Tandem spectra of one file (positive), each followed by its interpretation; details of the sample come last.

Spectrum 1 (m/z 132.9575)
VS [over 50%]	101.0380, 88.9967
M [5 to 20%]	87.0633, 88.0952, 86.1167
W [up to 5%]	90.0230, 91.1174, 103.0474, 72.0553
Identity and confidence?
Likely inorganic or metal-containing ion. This scan alone may not settle the call. Confidence 0.78. RT = 13.9 min

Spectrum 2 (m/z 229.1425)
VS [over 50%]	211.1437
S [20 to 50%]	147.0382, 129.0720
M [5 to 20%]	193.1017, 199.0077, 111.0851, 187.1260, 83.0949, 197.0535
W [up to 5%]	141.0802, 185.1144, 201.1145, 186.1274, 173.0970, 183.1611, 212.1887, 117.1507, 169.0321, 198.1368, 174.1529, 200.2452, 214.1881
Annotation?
Best ion formula, uncertain: C12H21O4+. This scan alone may not settle the call. Much of the strong signal is not assigned to this ion. RT = 13.9 min

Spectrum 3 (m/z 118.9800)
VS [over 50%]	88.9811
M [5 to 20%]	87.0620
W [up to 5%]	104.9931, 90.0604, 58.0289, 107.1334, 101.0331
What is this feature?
Likely inorganic or metal-containing ion. This scan alone may not settle the call. Confidence 0.78. RT = 13.9 min

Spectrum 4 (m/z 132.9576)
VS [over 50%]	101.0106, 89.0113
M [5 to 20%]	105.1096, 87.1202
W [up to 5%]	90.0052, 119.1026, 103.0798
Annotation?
Likely inorganic or metal-containing ion. This scan alone may not settle the call. Confidence 0.78. RT = 13.9 min

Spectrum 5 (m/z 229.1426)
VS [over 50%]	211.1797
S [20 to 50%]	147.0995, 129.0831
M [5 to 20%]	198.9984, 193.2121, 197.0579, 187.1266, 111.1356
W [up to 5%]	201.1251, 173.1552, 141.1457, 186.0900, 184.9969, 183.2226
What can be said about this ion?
Best ion formula, uncertain: C12H21O4+. This scan alone may not settle the call. Much of the strong signal is not assigned to this ion. RT = 13.9 min

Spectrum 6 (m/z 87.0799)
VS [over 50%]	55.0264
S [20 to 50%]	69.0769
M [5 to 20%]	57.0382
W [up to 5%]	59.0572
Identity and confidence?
Composition C5H11O+; not identified further. This scan alone may not settle the call. Much of the strong signal is not assigned to this ion. RT = 13.9 min

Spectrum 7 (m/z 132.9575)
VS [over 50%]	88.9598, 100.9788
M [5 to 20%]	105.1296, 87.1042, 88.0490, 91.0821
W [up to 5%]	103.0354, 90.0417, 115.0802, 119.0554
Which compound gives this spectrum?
Likely inorganic or metal-containing ion. Confidence 0.80. RT = 13.9 min

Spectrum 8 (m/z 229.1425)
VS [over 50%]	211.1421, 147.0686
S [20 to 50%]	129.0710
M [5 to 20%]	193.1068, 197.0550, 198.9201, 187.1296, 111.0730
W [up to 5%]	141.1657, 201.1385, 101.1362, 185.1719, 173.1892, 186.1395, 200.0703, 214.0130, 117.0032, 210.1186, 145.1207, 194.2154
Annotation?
Best ion formula, uncertain: C12H21O4+. This scan alone may not settle the call. Much of the strong signal is not assigned to this ion. RT = 13.9 min

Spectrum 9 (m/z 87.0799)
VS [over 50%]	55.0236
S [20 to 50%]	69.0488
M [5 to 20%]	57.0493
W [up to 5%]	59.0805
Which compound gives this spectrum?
Composition C5H11O+; not identified further. This scan alone may not settle the call. Much of the strong signal is not assigned to this ion. RT = 13.9 min

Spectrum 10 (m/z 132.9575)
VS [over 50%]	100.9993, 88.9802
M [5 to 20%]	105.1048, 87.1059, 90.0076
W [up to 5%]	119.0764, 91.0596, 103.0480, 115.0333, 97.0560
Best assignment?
Likely inorganic or metal-containing ion. This scan alone may not settle the call. Confidence 0.67. RT = 13.9 min

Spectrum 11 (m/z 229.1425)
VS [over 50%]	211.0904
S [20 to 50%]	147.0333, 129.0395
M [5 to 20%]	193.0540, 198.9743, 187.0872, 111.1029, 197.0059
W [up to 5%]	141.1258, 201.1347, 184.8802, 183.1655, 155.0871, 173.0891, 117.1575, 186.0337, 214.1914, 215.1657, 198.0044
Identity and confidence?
Best ion formula, uncertain: C12H21O4+. This scan alone may not settle the call. Much of the strong signal is not assigned to this ion. RT = 13.9 min

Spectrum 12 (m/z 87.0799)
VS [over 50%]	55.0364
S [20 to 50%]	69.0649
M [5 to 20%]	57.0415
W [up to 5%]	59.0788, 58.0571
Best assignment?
Best ion formula, uncertain: C5H11O+. This scan alone may not settle the call. Much of the strong signal is not assigned to this ion. RT = 13.9 min

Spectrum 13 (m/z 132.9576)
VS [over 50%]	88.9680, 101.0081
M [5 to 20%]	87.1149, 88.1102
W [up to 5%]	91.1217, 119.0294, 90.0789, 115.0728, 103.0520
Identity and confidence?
Likely inorganic or metal-containing ion. This scan alone may not settle the call. Confidence 0.73. RT = 13.9 min

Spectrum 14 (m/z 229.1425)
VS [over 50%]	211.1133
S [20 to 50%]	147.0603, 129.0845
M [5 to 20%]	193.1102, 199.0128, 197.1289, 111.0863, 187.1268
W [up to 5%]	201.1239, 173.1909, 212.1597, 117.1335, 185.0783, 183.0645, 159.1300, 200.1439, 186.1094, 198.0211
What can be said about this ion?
Best ion formula, uncertain: C12H21O4+. This scan alone may not settle the call. Much of the strong signal is not assigned to this ion. RT = 13.9 min

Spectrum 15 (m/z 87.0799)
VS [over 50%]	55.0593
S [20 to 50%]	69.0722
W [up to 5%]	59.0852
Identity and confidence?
Best ion formula, uncertain: C5H11O+. This scan alone may not settle the call. Much of the strong signal is not assigned to this ion. RT = 13.9 min

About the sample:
Instrument: LTQ Orbitrap Velos (Thermo Scientific)
Run type: pooled QC
Study: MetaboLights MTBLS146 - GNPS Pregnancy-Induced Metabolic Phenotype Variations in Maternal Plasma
